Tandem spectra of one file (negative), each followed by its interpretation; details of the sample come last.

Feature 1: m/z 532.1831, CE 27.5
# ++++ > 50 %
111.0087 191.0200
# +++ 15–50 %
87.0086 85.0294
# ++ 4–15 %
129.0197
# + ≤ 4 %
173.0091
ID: Tentative formulas, best first: C26H30NO11- (score 0.83, explains 100%); C27H34NO6S2- (score 0.15, explains 100%). If right, neutral C26H31NO11, [M-H]-. Assuming C26H30NO11-: assigned ions: 191.0200 C6H7O7-, 129.0197 C5H5O4-, 111.0087 C5H3O3-, 87.0086 C3H3O3-, 85.0294 C4H5O2-. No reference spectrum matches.

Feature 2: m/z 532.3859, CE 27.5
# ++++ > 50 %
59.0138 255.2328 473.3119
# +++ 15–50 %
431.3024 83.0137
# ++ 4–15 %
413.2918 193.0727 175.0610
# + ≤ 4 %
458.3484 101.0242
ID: Losses from the precursor: C3H9N to 473.3119. Tentative formulas, best first: C28H54NO8- (score 0.88, explains 89%). If right, neutral C26H51NO6, [M+CH3COO]-. Assuming C28H54NO8-: peaks explained: 473.3119 C25H45O8-, 431.3024 C23H43O7-, 413.2918 C23H41O6-, 255.2328 C16H31O2-, 193.0727 C7H13O6-, 175.0610 C7H11O5-, 83.0137 C4H3O2-, 59.0138 C2H3O2-. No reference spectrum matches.

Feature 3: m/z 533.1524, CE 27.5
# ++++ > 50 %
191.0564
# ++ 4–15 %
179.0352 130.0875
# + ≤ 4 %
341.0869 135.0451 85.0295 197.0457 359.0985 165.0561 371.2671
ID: Likely formula C22H30O15 ([M-H]-, ion C22H29O15-). Confidence 0.86.
Fragment ions: 191.0564 C7H11O6-; 179.0352 C9H7O4-

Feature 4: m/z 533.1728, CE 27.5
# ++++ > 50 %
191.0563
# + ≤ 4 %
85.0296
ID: Ion formula probably C19H33O17-. Confidence 0.82.
Fragment ions: 191.0563 C7H11O6-

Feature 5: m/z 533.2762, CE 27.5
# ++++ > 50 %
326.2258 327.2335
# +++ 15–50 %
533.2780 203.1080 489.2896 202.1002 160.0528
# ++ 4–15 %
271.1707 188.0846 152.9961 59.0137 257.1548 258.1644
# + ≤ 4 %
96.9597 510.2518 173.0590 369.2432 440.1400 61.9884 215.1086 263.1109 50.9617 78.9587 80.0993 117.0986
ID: Ion formula probably C29H41O9-. Confidence 0.79.
Fragment ions: 533.2780 C29H41O9- (precursor); 327.2335 C22H31O2-; 326.2258 C22H30O2-•; 271.1707 C18H23O2-; 257.1548 C17H21O2-; 203.1080 C13H15O2-; 202.1002 C13H14O2-•; 188.0846 C12H12O2-•; 160.0528 C10H8O2-•; 59.0137 C2H3O2-
Chance of each structure for C29H42O9 [M-H]-: CCC(C)CCc1cc2c(c(OC3OC(O)C(O)C(O)C3CO)c1C(=O)O)C=CC(C)(CCC=C(C)C)O2 0.17; C=C(C)C1CCC(C)=CC1c1c(O)cc(CCCCCC)c(C(=O)O)c1OC1OC(O)C(O)C(O)C1CO 0.15; C=C(C)C1CCC(C)=CC1c1c(O)cc(CCC(C)CC)c(C(=O)O)c1OC1OC(O)C(O)C(O)C1CO 0.14; CCCCCCc1cc2c(c(OC3OC(O)C(O)C(O)C3CO)c1C(=O)O)C1C=C(C)CCC1C(C)(C)O2 0.06; CCC(C)CCc1cc2c(c(OC3OC(O)C(O)C(O)C3CO)c1C(=O)O)C1C=C(C)CCC1C(C)(C)O2 0.05; something else 0.43

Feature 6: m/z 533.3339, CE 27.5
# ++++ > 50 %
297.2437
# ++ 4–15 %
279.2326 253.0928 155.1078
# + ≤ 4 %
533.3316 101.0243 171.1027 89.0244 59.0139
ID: Tentative formulas, best first: C27H49O10- (score 0.88, explains 96%). Assuming C27H49O10-: peaks explained: 297.2437 C18H33O3-, 279.2326 C18H31O2-, 253.0928 C9H17O8-, 155.1078 C9H15O2-. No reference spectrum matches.

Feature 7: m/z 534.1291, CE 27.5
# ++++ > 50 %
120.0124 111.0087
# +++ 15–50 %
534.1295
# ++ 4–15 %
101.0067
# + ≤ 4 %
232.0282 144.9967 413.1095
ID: Small ions: 111.0087 C5H3O3-. Tentative formulas, best first: C21H28NO13S- (score 0.45, explains 96%). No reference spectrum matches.

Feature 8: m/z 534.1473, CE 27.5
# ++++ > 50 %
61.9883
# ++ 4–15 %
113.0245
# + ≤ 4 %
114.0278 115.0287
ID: Small ions: 113.0245 C5H5O3-. Tentative formulas, best first: C21H28NO15- (score 0.70, explains 82%). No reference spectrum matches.

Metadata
Source given for the study: Coptis chinensis
MS platform: Q Exactive
Dataset: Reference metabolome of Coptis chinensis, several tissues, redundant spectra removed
